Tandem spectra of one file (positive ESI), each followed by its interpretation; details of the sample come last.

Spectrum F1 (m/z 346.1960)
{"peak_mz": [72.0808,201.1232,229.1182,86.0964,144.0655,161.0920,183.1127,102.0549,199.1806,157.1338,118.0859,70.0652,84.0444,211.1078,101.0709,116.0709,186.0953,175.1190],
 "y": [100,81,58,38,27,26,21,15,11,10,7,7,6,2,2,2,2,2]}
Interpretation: Likely formula C15H27N3O6 ([M+H]+, ion C15H28N3O6+). Retention 161 s.
Ranked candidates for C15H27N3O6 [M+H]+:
  Val-Glu-Val, CC(C)C(N)C(=O)NC(CCC(=O)O)C(=O)NC(C(=O)O)C(C)C (0.28)
  Glu-Val-Val, CC(C)C(NC(=O)C(NC(=O)C(N)CCC(=O)O)C(C)C)C(=O)O (0.10)
  none of these (0.62)
Assigned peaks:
  70.0652 C4H8N+
  72.0808 C4H10N+
  84.0444 C4H6NO+
  86.0964 C5H12N+
  102.0549 C4H8NO2+
  118.0859 C5H12NO2+
  144.0655 C6H10NO3+
  157.1338 C8H17N2O+
  161.0920 C6H13N2O3+
  183.1127 C9H15N2O2+
  199.1806 C11H23N2O+
  201.1232 C9H17N2O3+
  229.1182 C10H17N2O4+

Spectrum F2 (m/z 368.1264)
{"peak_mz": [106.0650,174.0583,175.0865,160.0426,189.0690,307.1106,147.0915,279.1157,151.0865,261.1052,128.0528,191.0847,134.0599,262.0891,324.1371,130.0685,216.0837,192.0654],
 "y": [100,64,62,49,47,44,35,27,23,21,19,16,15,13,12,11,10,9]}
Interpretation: Tentatively CC1(C)SC(C(NC(=O)C(N)c2ccccc2)C(=O)O)NC1C(=O)O or a related isomer (C16H21N3O5S, [M+H]+). Likely class: Carboxylic acids and derivatives. Retention 162 s.
Ranked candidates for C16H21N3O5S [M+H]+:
  CC1(C)SC(C(NC(=O)C(N)c2ccccc2)C(=O)O)NC1C(=O)O (0.60)
  none of these (0.40)
Assigned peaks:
  106.0650 C7H8N+
  128.0528 C6H10NS+
  130.0685 C6H12NS+
  134.0599 C8H8NO+
  147.0915 C9H11N2+
  151.0865 C8H11N2O+
  160.0426 C6H10NO2S+
  174.0583 C7H12NO2S+
  175.0865 C10H11N2O+
  192.0654 C10H10NO3+
  216.0837 C13H14NS+
  261.1052 C14H17N2OS+
  262.0891 C14H16NO2S+
  279.1157 C14H19N2O2S+
  307.1106 C15H19N2O3S+
  324.1371 C15H22N3O3S+

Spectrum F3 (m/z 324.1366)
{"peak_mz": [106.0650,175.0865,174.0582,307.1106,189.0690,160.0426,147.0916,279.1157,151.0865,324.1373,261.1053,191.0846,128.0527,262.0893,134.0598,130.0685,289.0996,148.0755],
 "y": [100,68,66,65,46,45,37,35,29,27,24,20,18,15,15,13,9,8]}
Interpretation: Likely CC1(C)SC(CNC(=O)C(N)c2ccccc2)NC1C(=O)O (C15H21N3O3S, [M+H]+). Likely class: Carboxylic acids and derivatives. Retention 163 s.
Ranked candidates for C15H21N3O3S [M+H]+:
  CC1(C)SC(CNC(=O)C(N)c2ccccc2)NC1C(=O)O (0.71)
  none of these (0.29)
Assigned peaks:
  106.0650 C7H8N+ (piece *C(N)c1ccccc1)
  128.0527 C6H10NS+
  130.0685 C6H12NS+
  134.0598 C8H8NO+ (piece *C(=O)C(N)c1ccccc1)
  147.0916 C9H11N2+
  148.0755 C9H10NO+
  151.0865 C8H11N2O+ (piece *NC(=O)C(N)c1ccccc1)
  160.0426 C6H10NO2S+ (piece *C1NC(C(=O)O)C(C)(C)S1)
  174.0582 C7H12NO2S+ (piece *CC1NC(C(=O)O)C(C)(C)S1)
  175.0865 C10H11N2O+
  189.0690 C7H13N2O2S+ (piece *NCC1NC(C(=O)O)C(C)(C)S1)
  191.0846 C7H15N2O2S+ (piece *NCC1NC(C(=O)O)C(C)(C)S1)
  261.1053 C14H17N2OS+
  262.0893 C14H16NO2S+
  279.1157 C14H19N2O2S+
  289.0996 C15H17N2O2S+
  307.1106 C15H19N2O3S+
  324.1373 C15H22N3O3S+ (precursor)

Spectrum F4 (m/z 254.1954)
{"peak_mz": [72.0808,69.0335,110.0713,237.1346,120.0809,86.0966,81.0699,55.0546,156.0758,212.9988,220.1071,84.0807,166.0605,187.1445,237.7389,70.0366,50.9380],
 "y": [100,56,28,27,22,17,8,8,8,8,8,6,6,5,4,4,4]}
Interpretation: By mass alone: 86.0966 C5H12N+, 84.0807 C5H10N+, 81.0699 C6H9+, 72.0808 C4H10N+, 55.0546 C4H7+. Possible markers: 86.0966 (leucine or isoleucine immonium). No formula scored well. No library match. Retention 168 s.

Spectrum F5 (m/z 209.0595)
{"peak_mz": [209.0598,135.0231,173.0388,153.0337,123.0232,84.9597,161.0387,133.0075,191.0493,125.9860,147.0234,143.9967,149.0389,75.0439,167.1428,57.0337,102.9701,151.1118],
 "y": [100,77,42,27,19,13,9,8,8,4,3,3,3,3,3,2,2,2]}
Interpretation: Losses from the precursor: H2O to 191.0493, 2 H2O to 173.0388. Formula candidates: C14H9O2+ 0.82. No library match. Retention 168 s.

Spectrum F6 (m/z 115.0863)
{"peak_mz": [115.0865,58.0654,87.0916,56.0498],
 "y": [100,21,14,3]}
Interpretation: Tentatively 1,3-Dimethyl-2-imidazolidinone, CN1CCN(C)C1=O (C5H10N2O, [M+H]+). Retention 169 s.
Ranked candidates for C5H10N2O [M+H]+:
  1,3-Dimethyl-2-imidazolidinone, CN1CCN(C)C1=O (0.68)
  1-methylpiperazin-2-one, CN1CCNCC1=O (0.07)
  none of these (0.25)
Assigned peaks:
  56.0498 C3H6N+
  58.0654 C3H8N+
  87.0916 C4H11N2+
  115.0865 C5H11N2O+ (precursor)

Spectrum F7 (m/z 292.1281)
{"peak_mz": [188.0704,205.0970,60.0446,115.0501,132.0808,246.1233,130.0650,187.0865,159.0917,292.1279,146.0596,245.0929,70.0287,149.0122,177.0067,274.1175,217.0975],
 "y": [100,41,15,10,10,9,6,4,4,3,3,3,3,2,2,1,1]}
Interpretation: [M+H]+ of C14H17N3O4; probably NC(CO)C(=O)NC(Cc1c[nH]c2ccccc12)C(=O)O or a near isomer. Likely class: Carboxylic acids and derivatives. Retention 171 s.
Ranked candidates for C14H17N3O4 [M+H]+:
  NC(CO)C(=O)NC(Cc1c[nH]c2ccccc12)C(=O)O (0.73)
  none of these (0.27)
Assigned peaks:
  60.0446 C2H6NO+
  115.0501 C4H7N2O2+
  130.0650 C9H8N+
  132.0808 C9H10N+
  159.0917 C10H11N2+
  187.0865 C11H11N2O+
  188.0704 C11H10NO2+
  205.0970 C11H13N2O2+
  246.1233 C13H16N3O2+
  292.1279 C14H18N3O4+ (precursor)

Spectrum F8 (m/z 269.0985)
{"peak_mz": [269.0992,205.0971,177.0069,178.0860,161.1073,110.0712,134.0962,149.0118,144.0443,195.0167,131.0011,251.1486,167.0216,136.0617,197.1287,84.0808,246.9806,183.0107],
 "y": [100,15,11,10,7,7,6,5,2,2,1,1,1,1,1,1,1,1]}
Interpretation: Best ion formula, uncertain: C11H18NaO6+. This ion alone may not settle the call. Retention 171 s.

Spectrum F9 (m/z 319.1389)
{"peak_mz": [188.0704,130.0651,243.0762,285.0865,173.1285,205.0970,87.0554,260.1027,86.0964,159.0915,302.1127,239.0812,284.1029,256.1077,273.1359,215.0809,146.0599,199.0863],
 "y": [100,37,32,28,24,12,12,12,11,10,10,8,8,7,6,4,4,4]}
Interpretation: [M+H]+ of C15H18N4O4; probably Asn-Trp, NC(=O)CC(N)C(=O)NC(Cc1c[nH]c2ccccc12)C(=O)O or a near isomer. Likely class: Carboxylic acids and derivatives. Retention 172 s.
Ranked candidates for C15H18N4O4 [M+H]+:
  Asn-Trp, NC(=O)CC(N)C(=O)NC(Cc1c[nH]c2ccccc12)C(=O)O (0.73)
  none of these (0.27)
Assigned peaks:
  86.0964 C5H12N+
  87.0554 C3H7N2O+
  130.0651 C9H8N+
  159.0915 C10H11N2+
  188.0704 C11H10NO2+
  205.0970 C11H13N2O2+
  215.0809 C12H11N2O2+
  239.0812 C14H11N2O2+
  243.0762 C13H11N2O3+
  256.1077 C14H14N3O2+
  260.1027 C13H14N3O3+
  284.1029 C15H14N3O3+
  302.1127 C15H16N3O4+

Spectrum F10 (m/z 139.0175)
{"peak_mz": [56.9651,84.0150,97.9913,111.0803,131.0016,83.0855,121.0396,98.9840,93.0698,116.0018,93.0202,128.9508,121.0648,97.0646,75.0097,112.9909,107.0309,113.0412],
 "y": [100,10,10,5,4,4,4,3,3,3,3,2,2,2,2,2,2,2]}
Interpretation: Reads as calcium adduct ion (CaC4H7N2O+). Retention 173 s.

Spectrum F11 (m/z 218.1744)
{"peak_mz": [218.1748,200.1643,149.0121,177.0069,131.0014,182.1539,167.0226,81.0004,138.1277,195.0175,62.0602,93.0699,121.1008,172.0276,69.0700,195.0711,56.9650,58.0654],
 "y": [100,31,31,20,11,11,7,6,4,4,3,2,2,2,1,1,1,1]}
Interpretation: Tentatively 9-(2-hydroxyethylamino)nonanoic acid, O=C(O)CCCCCCCCNCCO (C11H23NO3, [M+H]+). Retention 173 s.

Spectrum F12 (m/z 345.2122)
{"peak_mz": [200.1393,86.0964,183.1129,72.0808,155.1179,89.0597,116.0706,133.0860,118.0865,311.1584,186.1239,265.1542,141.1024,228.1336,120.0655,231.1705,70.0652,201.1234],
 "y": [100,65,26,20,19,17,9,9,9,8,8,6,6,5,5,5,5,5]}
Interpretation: Tentatively Asn-Ile-Val, CCC(C)C(NC(=O)C(N)CC(N)=O)C(=O)NC(C(=O)O)C(C)C or a related isomer (C15H28N4O5, [M+H]+). Retention 176 s.
Ranked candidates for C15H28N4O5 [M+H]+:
  Asn-Ile-Val, CCC(C)C(NC(=O)C(N)CC(N)=O)C(=O)NC(C(=O)O)C(C)C (0.29)
  Asn-Leu-Val, CC(C)CC(NC(=O)C(N)CC(N)=O)C(=O)NC(C(=O)O)C(C)C (0.07)
  none of these (0.64)
Assigned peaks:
  70.0652 C4H8N+
  72.0808 C4H10N+
  86.0964 C5H12N+
  89.0597 C4H9O2+
  116.0706 C5H10NO2+
  118.0865 C5H12NO2+
  120.0655 C4H10NO3+
  133.0860 C6H13O3+
  141.1024 C7H13N2O+
  155.1179 C8H15N2O+
  183.1129 C9H15N2O2+
  186.1239 C8H16N3O2+
  200.1393 C9H18N3O2+
  201.1234 C9H17N2O3+
  228.1336 C10H18N3O3+
  231.1705 C11H23N2O3+
  265.1542 C14H21N2O3+

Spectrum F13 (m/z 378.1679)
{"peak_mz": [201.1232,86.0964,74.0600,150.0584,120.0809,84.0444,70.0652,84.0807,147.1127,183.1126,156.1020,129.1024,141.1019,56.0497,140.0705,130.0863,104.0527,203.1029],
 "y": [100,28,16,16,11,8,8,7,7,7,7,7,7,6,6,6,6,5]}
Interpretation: Tentatively Asp-Leu-Met, CSCCC(NC(=O)C(CC(C)C)NC(=O)C(N)CC(=O)O)C(=O)O or a related isomer (C15H27N3O6S, [M+H]+). Likely class: Polypeptides. Retention 178 s.
Ranked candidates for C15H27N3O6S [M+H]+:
  Asp-Leu-Met, CSCCC(NC(=O)C(CC(C)C)NC(=O)C(N)CC(=O)O)C(=O)O (0.18)
  Asp-Ile-Met, CCC(C)C(NC(=O)C(N)CC(=O)O)C(=O)NC(CCSC)C(=O)O (0.05)
  none of these (0.77)
Assigned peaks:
  56.0497 C3H6N+
  70.0652 C4H8N+
  74.0600 C3H8NO+
  84.0444 C4H6NO+
  84.0807 C5H10N+
  86.0964 C5H12N+
  104.0527 C4H10NS+
  120.0809 C8H10N+
  129.1024 C6H13N2O+
  130.0863 C6H12NO2+
  140.0705 C7H10NO2+
  141.1019 C7H13N2O+
  147.1127 C6H15N2O2+
  150.0584 C5H12NO2S+
  156.1020 C8H14NO2+
  183.1126 C9H15N2O2+
  201.1232 C9H17N2O3+
  203.1029 C8H15N2O4+

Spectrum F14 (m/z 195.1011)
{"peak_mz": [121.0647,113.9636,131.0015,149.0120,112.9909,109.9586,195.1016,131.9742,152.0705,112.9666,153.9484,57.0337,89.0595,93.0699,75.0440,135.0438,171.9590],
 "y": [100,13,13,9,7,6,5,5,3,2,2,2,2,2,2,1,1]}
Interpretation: Best ion formula, uncertain: C11H15O3+. This ion alone may not settle the call. Retention 180 s.
Assigned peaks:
  121.0647 C8H9O+
  195.1016 C11H15O3+ (precursor)

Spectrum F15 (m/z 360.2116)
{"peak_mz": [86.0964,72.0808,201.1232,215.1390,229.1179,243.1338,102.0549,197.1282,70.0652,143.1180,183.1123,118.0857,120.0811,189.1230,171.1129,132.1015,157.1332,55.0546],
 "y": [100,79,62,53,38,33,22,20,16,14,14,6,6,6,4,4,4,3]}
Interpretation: Likely formula C16H29N3O6 ([M+H]+, ion C16H30N3O6+). Retention 180 s.
Ranked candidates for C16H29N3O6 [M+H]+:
  Val-Glu-Ile, CCC(C)C(NC(=O)C(CCC(=O)O)NC(=O)C(N)C(C)C)C(=O)O (0.07)
  Glu-Val-Ile, CCC(C)C(NC(=O)C(NC(=O)C(N)CCC(=O)O)C(C)C)C(=O)O (0.03)
  none of these (0.90)
Assigned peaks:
  70.0652 C4H8N+
  72.0808 C4H10N+
  86.0964 C5H12N+
  102.0549 C4H8NO2+
  118.0857 C5H12NO2+
  120.0811 C8H10N+
  143.1180 C7H15N2O+
  183.1123 C9H15N2O2+
  189.1230 C8H17N2O3+
  197.1282 C10H17N2O2+
  201.1232 C9H17N2O3+
  215.1390 C10H19N2O3+
  229.1179 C10H17N2O4+
  243.1338 C11H19N2O4+

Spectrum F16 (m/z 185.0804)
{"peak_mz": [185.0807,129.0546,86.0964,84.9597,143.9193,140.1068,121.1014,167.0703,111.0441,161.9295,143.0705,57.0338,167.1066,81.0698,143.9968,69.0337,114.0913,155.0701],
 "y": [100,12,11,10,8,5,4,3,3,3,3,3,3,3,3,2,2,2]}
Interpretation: Losses from the precursor: H2O to 167.0703, CH2O to 155.0701, C2H2O to 143.0705. By mass alone: 167.0703 C9H11O3+, 155.0701 C8H11O3+, 143.0705 C7H11O3+, 129.0546 C6H9O3+, 111.0441 C6H7O2+, 81.0698 C6H9+, 69.0337 C4H5O+, 57.0338 C3H5O+. No formula scored well. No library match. Retention 181 s.

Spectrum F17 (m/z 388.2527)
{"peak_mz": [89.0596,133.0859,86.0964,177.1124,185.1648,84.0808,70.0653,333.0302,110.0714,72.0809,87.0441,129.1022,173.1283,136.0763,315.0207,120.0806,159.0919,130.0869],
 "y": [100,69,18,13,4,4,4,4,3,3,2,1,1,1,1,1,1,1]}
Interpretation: Likely Octaethylene glycol, OCCOCCOCCOCCOCCOCCOCCOCCO (C16H34O9, [M+NH4]+). Likely class: Organooxygen compounds. Retention 182 s.
Ranked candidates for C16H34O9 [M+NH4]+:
  Octaethylene glycol, OCCOCCOCCOCCOCCOCCOCCOCCO (0.89)
  none of these (0.11)
Assigned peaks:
  89.0596 C4H9O2+ (piece *CCOCCO)
  133.0859 C6H13O3+ (piece *CCOCCOCCO)
  177.1124 C8H17O4+ (piece *CCOCCOCCOCCO)

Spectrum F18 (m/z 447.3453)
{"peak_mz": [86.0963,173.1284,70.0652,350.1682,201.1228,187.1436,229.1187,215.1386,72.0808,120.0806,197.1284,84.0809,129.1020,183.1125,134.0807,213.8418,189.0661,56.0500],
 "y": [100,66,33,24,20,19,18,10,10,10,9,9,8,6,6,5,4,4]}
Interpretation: By mass alone: 173.1284 C8H17N2O2+, 134.0807 C5H12NO3+, 129.1020 C6H13N2O+, 120.0806 C8H10N+, 86.0963 C5H12N+, 84.0809 C5H10N+, 72.0808 C4H10N+, 70.0652 C4H8N+. Possible markers: 86.0963 (leucine or isoleucine immonium), 70.0652 (proline immonium). No formula scored well. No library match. Retention 184 s.

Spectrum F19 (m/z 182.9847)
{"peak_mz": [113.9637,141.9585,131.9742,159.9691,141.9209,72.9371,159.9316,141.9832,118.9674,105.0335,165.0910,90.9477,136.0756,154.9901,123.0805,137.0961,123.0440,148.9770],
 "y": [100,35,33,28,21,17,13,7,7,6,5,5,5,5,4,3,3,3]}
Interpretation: Reads as inorganic or metal-containing ion. Retention 184 s.

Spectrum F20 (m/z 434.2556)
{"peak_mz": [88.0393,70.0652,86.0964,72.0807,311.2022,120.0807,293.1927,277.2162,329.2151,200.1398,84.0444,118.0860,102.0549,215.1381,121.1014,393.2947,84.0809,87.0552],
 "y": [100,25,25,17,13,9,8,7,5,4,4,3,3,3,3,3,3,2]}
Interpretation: By mass alone: 120.0807 C8H10N+, 88.0393 C3H6NO2+, 86.0964 C5H12N+, 72.0807 C4H10N+, 70.0652 C4H8N+. Possible markers: 86.0964 (leucine or isoleucine immonium), 70.0652 (proline immonium). No formula scored well. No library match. Retention 184 s.

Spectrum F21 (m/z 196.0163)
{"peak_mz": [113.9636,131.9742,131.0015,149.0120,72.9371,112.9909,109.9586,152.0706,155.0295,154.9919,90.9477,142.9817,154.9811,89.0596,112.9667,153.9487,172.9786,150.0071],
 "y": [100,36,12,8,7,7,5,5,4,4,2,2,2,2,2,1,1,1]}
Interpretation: Reads as iron adduct ion (FeC6H10N3O+). Retention 187 s.

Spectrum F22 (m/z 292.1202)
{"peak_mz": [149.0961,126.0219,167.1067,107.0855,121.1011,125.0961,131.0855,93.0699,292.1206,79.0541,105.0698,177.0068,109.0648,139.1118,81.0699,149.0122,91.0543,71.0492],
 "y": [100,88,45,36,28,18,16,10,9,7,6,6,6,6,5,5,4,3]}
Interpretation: A weak lead: FA 10:2;O amide of taurine, C12H21NO5S, [M+H]+. Retention 188 s.
Assigned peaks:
  79.0541 C6H7+
  81.0699 C6H9+
  93.0699 C7H9+
  105.0698 C8H9+
  107.0855 C8H11+
  109.0648 C7H9O+
  121.1011 C9H13+
  125.0961 C8H13O+
  126.0219 C2H8NO3S+
  131.0855 C10H11+
  139.1118 C9H15O+
  149.0961 C10H13O+
  167.1067 C10H15O2+
  292.1206 C12H22NO5S+ (precursor)

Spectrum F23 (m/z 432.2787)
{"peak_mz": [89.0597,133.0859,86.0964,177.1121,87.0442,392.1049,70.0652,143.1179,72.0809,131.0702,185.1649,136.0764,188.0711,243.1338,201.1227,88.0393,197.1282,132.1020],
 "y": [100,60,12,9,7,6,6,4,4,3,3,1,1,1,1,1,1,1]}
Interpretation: Likely Nonaethylene glycol, OCCOCCOCCOCCOCCOCCOCCOCCOCCO (C18H38O10, [M+NH4]+). Likely class: Organooxygen compounds. Retention 188 s.
Ranked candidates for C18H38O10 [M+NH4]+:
  Nonaethylene glycol, OCCOCCOCCOCCOCCOCCOCCOCCOCCO (0.85)
  none of these (0.15)
Assigned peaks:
  87.0442 C4H7O2+
  89.0597 C4H9O2+ (piece *CCOCCO)
  133.0859 C6H13O3+ (piece *CCOCCOCCO)
  177.1121 C8H17O4+ (piece *CCOCCOCCOCCO)

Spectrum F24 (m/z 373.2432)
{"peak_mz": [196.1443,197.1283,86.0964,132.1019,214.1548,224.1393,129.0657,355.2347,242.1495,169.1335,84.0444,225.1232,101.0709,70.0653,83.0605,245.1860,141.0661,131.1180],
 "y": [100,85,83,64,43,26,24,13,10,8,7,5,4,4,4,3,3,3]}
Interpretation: Tentatively Gln-Leu-Ile, CCC(C)C(NC(=O)C(CC(C)C)NC(=O)C(N)CCC(N)=O)C(=O)O or a related isomer (C17H32N4O5, [M+H]+). Likely class: Carboxylic acids and derivatives. Retention 188 s.
Ranked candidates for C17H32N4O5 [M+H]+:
  Gln-Ile-Leu, CCC(C)C(NC(=O)C(N)CCC(N)=O)C(=O)NC(CC(C)C)C(=O)O (0.13)
  Gln-Leu-Leu, CC(C)CC(NC(=O)C(CC(C)C)NC(=O)C(N)CCC(N)=O)C(=O)O (0.12)
  Gln-Leu-Ile, CCC(C)C(NC(=O)C(CC(C)C)NC(=O)C(N)CCC(N)=O)C(=O)O (0.08)
  Gln-Ile-Ile, CCC(C)C(NC(=O)C(NC(=O)C(N)CCC(N)=O)C(C)CC)C(=O)O (0.06)
  none of these (0.61)
Assigned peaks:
  70.0653 C4H8N+
  83.0605 C4H7N2+
  84.0444 C4H6NO+
  86.0964 C5H12N+
  101.0709 C4H9N2O+
  129.0657 C5H9N2O2+
  132.1019 C6H14NO2+
  169.1335 C9H17N2O+
  196.1443 C10H18N3O+
  197.1283 C10H17N2O2+
  214.1548 C10H20N3O2+
  224.1393 C11H18N3O2+
  225.1232 C11H17N2O3+
  242.1495 C11H20N3O3+
  355.2347 C17H31N4O4+

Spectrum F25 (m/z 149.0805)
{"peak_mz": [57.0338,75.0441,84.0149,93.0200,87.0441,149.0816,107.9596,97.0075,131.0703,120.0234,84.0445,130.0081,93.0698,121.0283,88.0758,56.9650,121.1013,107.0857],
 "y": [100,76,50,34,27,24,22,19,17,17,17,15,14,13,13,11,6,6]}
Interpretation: The ion is C6H13O4+. Retention 190 s.

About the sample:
Species: Nasua nasua
Acquired on: Q Exactive
This injection: extract: 50% methanol; method: LC-MS/MS, Q Exactive, DDA; material: feces
Data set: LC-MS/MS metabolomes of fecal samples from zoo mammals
Keywords: Feces
Accession: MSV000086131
